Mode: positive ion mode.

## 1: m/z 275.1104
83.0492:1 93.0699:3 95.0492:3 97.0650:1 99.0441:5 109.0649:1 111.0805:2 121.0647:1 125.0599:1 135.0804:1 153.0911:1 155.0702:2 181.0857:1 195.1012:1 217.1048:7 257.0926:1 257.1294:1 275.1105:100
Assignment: Tentative composition C10H20NaO7+. Retention 2.6 min.
Fragment ions: 83.0492: C5H7O+; 93.0699: C7H9+; 95.0492: C6H7O+; 97.0650: C6H9O+; 99.0441: C5H7O2+; 109.0649: C7H9O+; 111.0805: C7H11O+; 121.0647: C8H9O+; 125.0599: C7H9O2+; 153.0911: C9H13O2+; 155.0702: C8H11O3+; 181.0857: C10H13O3+ loss of H7NaO4; 217.1048: C8H18NaO5+ loss of C2H2O2; 275.1105: C10H20NaO7+ (precursor)

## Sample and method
Source given for the study: environmental samples
Instrument: Q Exactive
Preparation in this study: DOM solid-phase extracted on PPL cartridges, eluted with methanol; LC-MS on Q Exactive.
Run details: extract: PPL solid-phase extraction, methanol; material: seawater dissolved organic matter (PPL extract); setting: water depth 2 m
Dataset: DOM - Patagonia Fjord
Accession: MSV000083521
